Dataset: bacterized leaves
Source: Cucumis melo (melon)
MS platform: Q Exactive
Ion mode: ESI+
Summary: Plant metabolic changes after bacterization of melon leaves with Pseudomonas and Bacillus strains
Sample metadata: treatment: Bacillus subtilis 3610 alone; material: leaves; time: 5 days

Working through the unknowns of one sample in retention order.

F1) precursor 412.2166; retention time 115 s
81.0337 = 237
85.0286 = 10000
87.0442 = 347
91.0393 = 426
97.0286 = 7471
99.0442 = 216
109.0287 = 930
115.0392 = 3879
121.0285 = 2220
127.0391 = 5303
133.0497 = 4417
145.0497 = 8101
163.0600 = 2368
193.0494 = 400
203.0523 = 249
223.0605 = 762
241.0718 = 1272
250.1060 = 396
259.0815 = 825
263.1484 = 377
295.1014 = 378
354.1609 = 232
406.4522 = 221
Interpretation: Best ion formula, uncertain: C17H34NO10+. Another ion of the same compound would help confirm this. (p = 0.55)

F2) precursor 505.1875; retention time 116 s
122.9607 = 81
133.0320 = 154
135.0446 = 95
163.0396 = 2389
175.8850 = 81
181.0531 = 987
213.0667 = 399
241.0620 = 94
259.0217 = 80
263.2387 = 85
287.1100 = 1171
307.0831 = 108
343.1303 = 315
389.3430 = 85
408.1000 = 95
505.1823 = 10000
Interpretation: Formula candidates: C24H34NaO8S+ (85% of fragment height). If right, neutral C24H34O8S, [M+Na]+. If C24H34NaO8S+: fragment formulas: 181.0531 C6H13O4S+, 163.0396 C9H7O3+.

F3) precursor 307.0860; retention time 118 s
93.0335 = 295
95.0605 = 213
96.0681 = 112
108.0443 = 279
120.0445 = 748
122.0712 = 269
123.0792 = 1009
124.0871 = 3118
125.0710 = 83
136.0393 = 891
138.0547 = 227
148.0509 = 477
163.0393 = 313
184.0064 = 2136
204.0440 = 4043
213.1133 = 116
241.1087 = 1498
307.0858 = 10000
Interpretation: Peaks explained: 241.1087 C13H13N4O+, 204.0440 C6H10N3O3S+, 184.0064 C7H6NO3S+, 136.0393 C7H6NO2+, 124.0871 C6H10N3+, 120.0445 C7H6NO+. Likely Cc1cc(C)nc(NS(=O)(=O)c2ccc(NC=O)cc2)n1 (C13H14N4O3S, [M+H]+). Class: Benzene and substituted derivatives. (p = 0.73).
Ranked candidates for C13H14N4O3S [M+H]+: Cc1cc(C)nc(NS(=O)(=O)c2ccc(NC=O)cc2)n1 73% | other 27%

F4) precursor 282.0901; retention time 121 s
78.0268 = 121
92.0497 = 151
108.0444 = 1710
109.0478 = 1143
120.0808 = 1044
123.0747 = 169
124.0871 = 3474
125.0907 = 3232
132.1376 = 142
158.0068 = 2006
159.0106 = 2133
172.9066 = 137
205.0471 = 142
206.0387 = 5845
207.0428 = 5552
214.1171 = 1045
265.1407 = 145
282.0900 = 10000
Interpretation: By mass alone: 124.0871 C6H10N3+, 120.0808 C8H10N+, 108.0444 C6H6NO+.

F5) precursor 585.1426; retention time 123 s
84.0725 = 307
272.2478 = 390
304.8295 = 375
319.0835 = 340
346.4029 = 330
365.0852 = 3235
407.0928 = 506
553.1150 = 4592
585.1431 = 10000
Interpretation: Precursor loses CH4O to 553.1150. Main product ions: 553.1150 C22H26NaO15+, 365.0852 C15H18NaO9+. Best ion formula, uncertain: C23H30NaO16+. (p = 0.66)

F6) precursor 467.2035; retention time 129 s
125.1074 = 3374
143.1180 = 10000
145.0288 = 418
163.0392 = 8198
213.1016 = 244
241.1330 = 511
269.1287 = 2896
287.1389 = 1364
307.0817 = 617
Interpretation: Precursor loses C6H12O6 to 287.1389. Fragments: 163.0392 C9H7O3+, 143.1180 C7H15N2O+. Best ion formula, uncertain: C22H31N2O9+. (p = 0.68)

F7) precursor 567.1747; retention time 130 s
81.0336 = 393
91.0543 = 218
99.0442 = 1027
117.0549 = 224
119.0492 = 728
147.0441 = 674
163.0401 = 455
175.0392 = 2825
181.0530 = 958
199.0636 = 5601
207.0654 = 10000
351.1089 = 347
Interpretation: Best ion formula, uncertain: C23H35O14S+. Another ion of the same compound would help confirm this. (p = 0.76)

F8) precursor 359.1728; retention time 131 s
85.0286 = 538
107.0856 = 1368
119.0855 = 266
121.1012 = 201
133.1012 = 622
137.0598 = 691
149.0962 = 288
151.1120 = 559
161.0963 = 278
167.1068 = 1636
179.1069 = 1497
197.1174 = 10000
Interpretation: By mass alone: 151.1120 C10H15O+, 133.1012 C10H13+, 107.0856 C8H11+, 85.0286 C4H5O2+. Formula candidates: C18H23N4O4+ (100% of fragment height).

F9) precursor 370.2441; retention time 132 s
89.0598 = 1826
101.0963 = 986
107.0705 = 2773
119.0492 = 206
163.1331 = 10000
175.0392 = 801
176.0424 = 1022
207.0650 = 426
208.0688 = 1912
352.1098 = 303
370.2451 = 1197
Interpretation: Formula candidates: C16H36NO8+ (62% of fragment height). If right, neutral C16H32O8, [M+NH4]+. If C16H36NO8+: fragments: 163.1331 C8H19O3+, 107.0705 C4H11O3+, 89.0598 C4H9O2+.

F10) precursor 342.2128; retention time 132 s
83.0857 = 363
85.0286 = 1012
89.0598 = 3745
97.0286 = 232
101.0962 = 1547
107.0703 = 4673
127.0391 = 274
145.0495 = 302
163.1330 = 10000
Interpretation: Fragment formulas: 163.1330 C8H19O3+, 107.0703 C4H11O3+, 89.0598 C4H9O2+. Likely CCCCOCCOCCOC1OC(CO)C(O)C(O)C1O or a close isomer (C14H28O8, [M+NH4]+). Class: Organooxygen compounds. (p = 0.74).
Ranked candidates for C14H28O8 [M+NH4]+: CCCCOCCOCCOC1OC(CO)C(O)C(O)C1O 74% | other 26%

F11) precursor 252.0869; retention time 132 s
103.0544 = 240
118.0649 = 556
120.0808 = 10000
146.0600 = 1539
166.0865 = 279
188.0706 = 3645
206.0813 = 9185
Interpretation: Precursor loses CH2O2 to 206.0813, CH2O2 + H2O to 188.0706. Peaks explained: 206.0813 C11H12NO3+, 188.0706 C11H10NO2+, 146.0600 C9H8NO+, 120.0808 C8H10N+. Likely n-carboxyacetyl-d-phenylalanine, O=C(O)CC(=O)NC(Cc1ccccc1)C(=O)O (C12H13NO5, [M+H]+). Class: Carboxylic acids and derivatives. (p = 0.75).
Ranked candidates for C12H13NO5 [M+H]+: n-carboxyacetyl-d-phenylalanine, O=C(O)CC(=O)NC(Cc1ccccc1)C(=O)O 75% | other 25%

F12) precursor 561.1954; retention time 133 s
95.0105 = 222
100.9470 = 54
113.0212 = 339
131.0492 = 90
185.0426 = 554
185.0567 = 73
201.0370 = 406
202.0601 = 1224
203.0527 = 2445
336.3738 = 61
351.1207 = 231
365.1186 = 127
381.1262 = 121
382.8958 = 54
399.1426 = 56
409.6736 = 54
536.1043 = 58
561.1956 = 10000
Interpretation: Fragment formulas: 203.0527 C6H12NaO6+, 185.0426 C6H10NaO5+. Tentatively COc1cc(C(OC2OC(CO)C(O)C(O)C2O)C(CO)Oc2ccc(C=CCO)cc2OC)ccc1O or a related isomer (C26H34O12, [M+Na]+). Class: Organooxygen compounds. (p = 0.53).
Ranked candidates for C26H34O12 [M+Na]+: COc1cc(C(OC2OC(CO)C(O)C(O)C2O)C(CO)Oc2ccc(C=CCO)cc2OC)ccc1O 23% | COc1ccc(C(OC2OC(CO)C(O)C(O)C2O)C(CO)Oc2ccc(C=CCO)cc2OC)cc1O 10% | Citrusin A, COc1cc(C=CCO)ccc1OC(CO)C(O)c1ccc(OC2OC(CO)C(O)C(O)C2O)c(OC)c1 6% | COc1cc(C(O)C(COC2OC(CO)C(O)C(O)C2O)Oc2ccc(C=CCO)cc2OC)ccc1O 5% | other 56%

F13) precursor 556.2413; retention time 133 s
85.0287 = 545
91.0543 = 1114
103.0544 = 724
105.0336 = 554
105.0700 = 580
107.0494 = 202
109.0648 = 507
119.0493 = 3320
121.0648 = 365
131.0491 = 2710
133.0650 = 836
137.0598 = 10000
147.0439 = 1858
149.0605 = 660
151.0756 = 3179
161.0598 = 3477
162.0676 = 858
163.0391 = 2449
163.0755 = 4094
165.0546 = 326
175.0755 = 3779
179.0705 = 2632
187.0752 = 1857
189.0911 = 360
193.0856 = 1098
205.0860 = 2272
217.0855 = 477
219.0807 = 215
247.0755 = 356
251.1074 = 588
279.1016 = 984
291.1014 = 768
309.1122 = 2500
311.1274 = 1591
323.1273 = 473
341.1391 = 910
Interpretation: Main product ions: 163.0755 C10H11O2+, 137.0598 C8H9O2+. Tentatively COc1cc(C(OC2OC(CO)C(O)C(O)C2O)C(CO)Oc2ccc(C=CCO)cc2OC)ccc1O or a related isomer (C26H34O12, [M+NH4]+). (p = 0.53).
Ranked candidates for C26H34O12 [M+NH4]+: Citrusin A, COc1cc(C=CCO)ccc1OC(CO)C(O)c1ccc(OC2OC(CO)C(O)C(O)C2O)c(OC)c1 30% | COc1ccc(C(OC2OC(CO)C(O)C(O)C2O)C(CO)Oc2ccc(C=CCO)cc2OC)cc1O 13% | COc1cc(C(OC2OC(CO)C(O)C(O)C2O)C(CO)Oc2ccc(C=CCO)cc2OC)ccc1O 11% | COc1cc(C(O)C(CO)Oc2ccc(C=CCOC3OC(CO)C(O)C(O)C3O)cc2OC)ccc1O 7% | COc1cc(C(O)C(COC2OC(CO)C(O)C(O)C2O)Oc2ccc(C=CCO)cc2OC)ccc1O 7% | other 32%

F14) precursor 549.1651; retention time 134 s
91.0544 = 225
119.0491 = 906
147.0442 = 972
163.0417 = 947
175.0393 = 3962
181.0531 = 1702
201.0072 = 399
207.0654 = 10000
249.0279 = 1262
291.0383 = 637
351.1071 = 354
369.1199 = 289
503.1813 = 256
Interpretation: Assigned ions: 249.0279 C5H13O9S+, 207.0654 C11H11O4+, 181.0531 C6H13O4S+, 175.0393 C10H7O3+. Best ion formula, uncertain: C23H33O13S+. (p = 0.83)

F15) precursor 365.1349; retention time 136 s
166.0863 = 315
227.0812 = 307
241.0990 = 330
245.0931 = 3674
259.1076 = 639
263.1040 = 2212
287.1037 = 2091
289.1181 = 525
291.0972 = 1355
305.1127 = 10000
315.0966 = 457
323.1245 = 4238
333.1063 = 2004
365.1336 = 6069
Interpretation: Precursor loses C2H2O to 323.1245, C2H4O2 to 305.1127. Peaks explained: 323.1245 C15H19N2O6+, 305.1127 C15H17N2O5+, 263.1040 C13H15N2O4+, 245.0931 C13H13N2O3+. Ion C17H21N2O7+, likely [M+H]+ of C17H20N2O7; structure open. (p = 0.89)

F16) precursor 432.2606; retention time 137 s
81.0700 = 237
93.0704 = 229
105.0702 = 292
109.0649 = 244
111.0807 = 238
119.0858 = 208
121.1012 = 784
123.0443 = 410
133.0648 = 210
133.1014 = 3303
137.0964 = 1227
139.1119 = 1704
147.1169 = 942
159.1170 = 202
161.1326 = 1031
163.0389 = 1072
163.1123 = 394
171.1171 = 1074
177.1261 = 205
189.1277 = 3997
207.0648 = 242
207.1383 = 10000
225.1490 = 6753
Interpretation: Formula candidates: C21H38NO8+ (100% of fragment height). If right, neutral C21H34O8, [M+NH4]+. If C21H38NO8+: fragment formulas: 225.1490 C13H21O3+, 207.1383 C13H19O2+, 189.1277 C13H17O+, 139.1119 C9H15O+, 137.0964 C9H13O+, 133.1014 C10H13+.
